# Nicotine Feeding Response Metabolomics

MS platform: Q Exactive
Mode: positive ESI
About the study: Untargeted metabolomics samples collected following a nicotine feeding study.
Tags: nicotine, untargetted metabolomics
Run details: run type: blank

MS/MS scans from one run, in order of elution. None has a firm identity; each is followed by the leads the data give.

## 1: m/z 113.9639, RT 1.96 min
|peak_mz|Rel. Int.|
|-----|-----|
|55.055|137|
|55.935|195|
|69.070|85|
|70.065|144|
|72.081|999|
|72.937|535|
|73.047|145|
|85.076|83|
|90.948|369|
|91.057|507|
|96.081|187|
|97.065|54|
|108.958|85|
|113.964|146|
Probably not a sample metabolite as such: iron adduct ion, FeC2H4NO+. This scan alone may not settle the call. Confidence 0.95.

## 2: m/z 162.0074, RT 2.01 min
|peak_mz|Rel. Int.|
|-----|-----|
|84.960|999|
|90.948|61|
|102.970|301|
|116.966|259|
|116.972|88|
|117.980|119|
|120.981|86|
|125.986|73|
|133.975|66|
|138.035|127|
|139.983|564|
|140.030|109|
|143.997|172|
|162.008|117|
Reads as inorganic or metal-containing ion. Confidence 0.80.

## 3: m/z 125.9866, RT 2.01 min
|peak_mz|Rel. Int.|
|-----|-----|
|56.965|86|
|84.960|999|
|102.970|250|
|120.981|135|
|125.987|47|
Probably not a sample metabolite as such: calcium adduct ion, CaC3H4NO2+. Confidence 0.65.

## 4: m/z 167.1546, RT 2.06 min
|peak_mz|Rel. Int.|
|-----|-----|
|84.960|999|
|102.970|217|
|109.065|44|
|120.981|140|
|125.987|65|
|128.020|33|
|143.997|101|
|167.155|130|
Ion formula probably C8H20N2Na+. Another ion of the same compound would help confirm this. Some main peaks are unassigned, so the spectrum may be mixed.

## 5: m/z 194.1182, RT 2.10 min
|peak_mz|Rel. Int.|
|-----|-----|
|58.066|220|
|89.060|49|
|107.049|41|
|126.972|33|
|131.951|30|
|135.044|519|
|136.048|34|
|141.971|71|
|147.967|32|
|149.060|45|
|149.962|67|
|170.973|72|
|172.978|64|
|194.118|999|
The ion is C11H16NO2+. This scan alone may not settle the call. Confidence 0.97.
Peak assignments: 194.118 C11H16NO2+ (precursor); 149.060 C9H9O2+ (C2H7N lost); 135.044 C8H7O2+ (C3H9N lost); 107.049 C7H7O+ (C4H9NO lost); 58.066 C3H8N+ (C8H8O2 lost)
Possible structures (probability): 4-[2-(methylamino)propyl]benzoic acid, CNC(C)Cc1ccc(C(=O)O)cc1 as [M+H]+ 0.05; 3,4-Methylenedioxy-N-methylamphetamine (MDMA), CNC(C)Cc1ccc2c(c1)OCO2 as [M+H]+ 0.05; (4-carboxyphenyl)methyl-trimethylazanium, C[N+](C)(C)Cc1ccc(C(=O)O)cc1 as [M]+ 0.05; none of these 0.85

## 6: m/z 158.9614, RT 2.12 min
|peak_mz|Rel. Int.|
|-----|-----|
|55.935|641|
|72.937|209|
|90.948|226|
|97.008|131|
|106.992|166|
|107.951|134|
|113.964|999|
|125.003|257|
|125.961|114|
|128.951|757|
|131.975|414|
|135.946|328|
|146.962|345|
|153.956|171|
Reads as inorganic or metal-containing ion. Confidence 0.80.

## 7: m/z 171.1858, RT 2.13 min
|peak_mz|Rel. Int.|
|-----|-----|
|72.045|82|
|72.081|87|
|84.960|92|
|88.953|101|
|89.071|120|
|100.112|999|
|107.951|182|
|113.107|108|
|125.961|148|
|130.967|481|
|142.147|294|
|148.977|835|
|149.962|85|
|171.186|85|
Ion C10H23N2+, likely [M+H]+ of C10H22N2; structure open. Some main peaks are unassigned, so the spectrum may be mixed.

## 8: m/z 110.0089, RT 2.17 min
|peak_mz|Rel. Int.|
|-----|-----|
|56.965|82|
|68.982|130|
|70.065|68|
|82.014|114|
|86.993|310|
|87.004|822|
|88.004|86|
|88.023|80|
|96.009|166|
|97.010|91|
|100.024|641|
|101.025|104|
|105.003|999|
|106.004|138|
Probably not a sample metabolite as such: magnesium adduct ion, MgC3H4NO2+. Confidence 0.94.

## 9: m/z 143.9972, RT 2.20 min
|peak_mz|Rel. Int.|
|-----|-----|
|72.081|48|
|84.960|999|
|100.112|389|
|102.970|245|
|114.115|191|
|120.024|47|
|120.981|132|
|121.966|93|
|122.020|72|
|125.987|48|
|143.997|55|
Reads as inorganic or metal-containing ion. This scan alone may not settle the call. Confidence 0.78.

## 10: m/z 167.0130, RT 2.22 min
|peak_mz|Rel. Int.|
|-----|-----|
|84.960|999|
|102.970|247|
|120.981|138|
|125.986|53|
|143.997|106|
Reads as inorganic or metal-containing ion. Confidence 0.80.

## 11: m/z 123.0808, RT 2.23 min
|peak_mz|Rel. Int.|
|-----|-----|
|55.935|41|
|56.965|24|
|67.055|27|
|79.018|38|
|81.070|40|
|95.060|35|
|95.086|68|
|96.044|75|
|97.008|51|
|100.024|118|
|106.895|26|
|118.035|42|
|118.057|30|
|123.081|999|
Ion C8H11O+, likely [M+H]+ of C8H10O; structure open.

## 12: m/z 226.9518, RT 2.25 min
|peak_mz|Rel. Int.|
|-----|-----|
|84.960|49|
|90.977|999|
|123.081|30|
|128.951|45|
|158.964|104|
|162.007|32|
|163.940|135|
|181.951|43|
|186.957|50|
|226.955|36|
Reads as inorganic or metal-containing ion. Confidence 0.80.

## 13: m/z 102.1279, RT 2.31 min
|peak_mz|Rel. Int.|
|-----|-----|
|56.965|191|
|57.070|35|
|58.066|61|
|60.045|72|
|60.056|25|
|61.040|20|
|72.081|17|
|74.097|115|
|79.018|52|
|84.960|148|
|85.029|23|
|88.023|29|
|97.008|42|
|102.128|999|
Ion C6H16N+, likely [M+H]+ of C6H15N; structure open.

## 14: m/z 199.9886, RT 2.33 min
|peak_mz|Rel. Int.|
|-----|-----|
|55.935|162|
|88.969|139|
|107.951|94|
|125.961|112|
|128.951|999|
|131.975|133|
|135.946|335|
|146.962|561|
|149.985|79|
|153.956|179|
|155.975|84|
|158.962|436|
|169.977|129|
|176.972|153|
Reads as inorganic or metal-containing ion. Confidence 0.80.

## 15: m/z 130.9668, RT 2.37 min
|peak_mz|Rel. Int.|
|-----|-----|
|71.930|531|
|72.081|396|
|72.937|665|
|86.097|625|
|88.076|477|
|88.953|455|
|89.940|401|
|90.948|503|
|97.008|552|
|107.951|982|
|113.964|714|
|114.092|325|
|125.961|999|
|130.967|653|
Probably not a sample metabolite as such: iron adduct ion, FeC2H5NO2+. Confidence 0.97.

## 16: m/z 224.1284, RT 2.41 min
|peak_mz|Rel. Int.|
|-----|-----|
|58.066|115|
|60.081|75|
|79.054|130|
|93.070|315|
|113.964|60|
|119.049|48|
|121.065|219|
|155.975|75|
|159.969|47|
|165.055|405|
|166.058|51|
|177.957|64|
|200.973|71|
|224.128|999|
The ion is C12H18NO3+. This scan alone may not settle the call. Confidence 0.98.
Peak assignments: 224.128 C12H18NO3+ (precursor); 165.055 C9H9O3+ (C3H9N lost); 121.065 C8H9O+ (C4H9NO2 lost); 119.049 C8H7O+ (C4H11NO2 lost); 93.070 C7H9+ (C5H9NO3 lost); 79.054 C6H7+ (C6H11NO3 lost); 60.081 C3H10N+ (C9H8O3 lost); 58.066 C3H8N+ (C9H10O3 lost)

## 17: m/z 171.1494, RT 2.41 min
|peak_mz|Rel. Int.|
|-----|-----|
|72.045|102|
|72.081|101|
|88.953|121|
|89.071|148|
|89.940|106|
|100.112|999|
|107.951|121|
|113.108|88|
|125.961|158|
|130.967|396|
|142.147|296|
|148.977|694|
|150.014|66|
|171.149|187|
Ion C9H19N2O+, likely [M+H]+ of C9H18N2O; structure open. Confidence 0.81.
Peak assignments: 171.149 C9H19N2O+ (precursor); 113.108 C6H13N2+ (C3H6O lost); 100.112 C6H14N+ (C3H5NO lost); 89.071 C3H9N2O+ (C6H10 lost); 72.081 C4H10N+ (C5H9NO lost); 72.045 C3H6NO+ (C6H13N lost)

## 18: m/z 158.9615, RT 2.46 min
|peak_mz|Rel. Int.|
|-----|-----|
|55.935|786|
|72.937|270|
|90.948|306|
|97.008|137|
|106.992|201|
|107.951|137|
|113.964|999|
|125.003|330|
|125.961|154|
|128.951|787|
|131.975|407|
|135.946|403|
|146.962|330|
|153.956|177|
Reads as inorganic or metal-containing ion. Confidence 0.80.

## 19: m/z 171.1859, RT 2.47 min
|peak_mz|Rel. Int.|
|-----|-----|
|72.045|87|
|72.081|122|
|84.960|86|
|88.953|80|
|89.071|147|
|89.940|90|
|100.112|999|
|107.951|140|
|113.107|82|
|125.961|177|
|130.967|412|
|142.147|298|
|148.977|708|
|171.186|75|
Ion C10H23N2+, likely [M+H]+ of C10H22N2; structure open. Some main peaks are unassigned, so the spectrum may be mixed.

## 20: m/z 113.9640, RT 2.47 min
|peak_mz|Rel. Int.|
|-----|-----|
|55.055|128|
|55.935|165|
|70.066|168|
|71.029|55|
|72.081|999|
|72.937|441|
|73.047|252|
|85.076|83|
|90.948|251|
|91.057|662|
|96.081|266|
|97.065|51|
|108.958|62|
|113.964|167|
Probably not a sample metabolite as such: iron adduct ion, FeC2H4NO+. This scan alone may not settle the call. Confidence 0.95.

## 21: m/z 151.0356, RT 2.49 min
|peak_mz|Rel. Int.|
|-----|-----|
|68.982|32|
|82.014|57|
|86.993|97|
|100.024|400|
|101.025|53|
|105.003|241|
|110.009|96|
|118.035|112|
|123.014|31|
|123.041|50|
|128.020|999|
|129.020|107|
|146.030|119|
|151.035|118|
Probably not a sample metabolite as such: magnesium adduct ion, MgC5H7N2O2+. Confidence 0.79.

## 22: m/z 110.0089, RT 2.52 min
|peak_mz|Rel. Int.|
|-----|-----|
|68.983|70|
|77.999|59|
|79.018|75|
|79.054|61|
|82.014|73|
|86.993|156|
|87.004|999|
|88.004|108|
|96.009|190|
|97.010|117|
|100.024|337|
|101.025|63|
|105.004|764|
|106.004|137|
Probably not a sample metabolite as such: magnesium adduct ion, MgC3H4NO2+. Confidence 0.94.

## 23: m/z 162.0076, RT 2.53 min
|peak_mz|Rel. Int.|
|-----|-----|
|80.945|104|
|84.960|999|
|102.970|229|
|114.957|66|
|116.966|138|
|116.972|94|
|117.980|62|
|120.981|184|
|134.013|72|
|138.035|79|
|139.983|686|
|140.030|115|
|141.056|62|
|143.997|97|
Reads as inorganic or metal-containing ion. Confidence 0.80.

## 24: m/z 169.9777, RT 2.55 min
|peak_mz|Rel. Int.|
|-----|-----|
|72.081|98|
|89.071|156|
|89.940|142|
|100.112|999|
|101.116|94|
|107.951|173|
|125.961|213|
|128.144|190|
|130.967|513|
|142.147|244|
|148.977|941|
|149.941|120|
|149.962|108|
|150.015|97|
Probably not a sample metabolite as such: iron adduct ion, FeC4H6N2O2+. Confidence 0.97.

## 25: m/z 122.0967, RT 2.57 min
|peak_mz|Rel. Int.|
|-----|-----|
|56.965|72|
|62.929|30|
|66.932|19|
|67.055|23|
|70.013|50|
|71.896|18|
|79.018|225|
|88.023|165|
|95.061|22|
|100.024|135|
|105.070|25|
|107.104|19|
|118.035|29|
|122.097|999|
Ion formula probably C8H12N+. This spectrum alone may not be enough to confirm it.

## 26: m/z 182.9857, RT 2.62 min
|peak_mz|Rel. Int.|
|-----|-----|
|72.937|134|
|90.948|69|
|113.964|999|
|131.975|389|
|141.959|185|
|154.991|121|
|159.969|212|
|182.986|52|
Reads as inorganic or metal-containing ion. Confidence 0.80.

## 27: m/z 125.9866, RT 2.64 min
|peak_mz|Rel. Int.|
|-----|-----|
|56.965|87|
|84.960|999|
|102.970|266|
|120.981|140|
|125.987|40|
Probably not a sample metabolite as such: calcium adduct ion, CaC3H4NO2+. Confidence 0.65.

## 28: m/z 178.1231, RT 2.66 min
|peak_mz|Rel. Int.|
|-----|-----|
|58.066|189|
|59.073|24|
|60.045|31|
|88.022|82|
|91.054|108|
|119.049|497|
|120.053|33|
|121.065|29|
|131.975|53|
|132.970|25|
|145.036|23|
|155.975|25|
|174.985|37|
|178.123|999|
Ion C11H16NO+, likely [M+H]+ of C11H15NO; structure open. This scan alone may not settle the call. Confidence 0.77.
Peak assignments: 178.123 C11H16NO+ (precursor); 121.065 C8H9O+ (C3H7N lost); 119.049 C8H7O+ (C3H9N lost); 91.054 C7H7+ (C4H9NO lost); 60.045 C2H6NO+ (C9H10 lost); 58.066 C3H8N+ (C8H8O lost)

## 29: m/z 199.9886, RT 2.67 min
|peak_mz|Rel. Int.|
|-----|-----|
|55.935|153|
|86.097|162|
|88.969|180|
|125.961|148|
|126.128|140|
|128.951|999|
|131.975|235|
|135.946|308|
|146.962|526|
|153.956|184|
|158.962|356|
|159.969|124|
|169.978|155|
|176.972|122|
Reads as inorganic or metal-containing ion. Confidence 0.80.
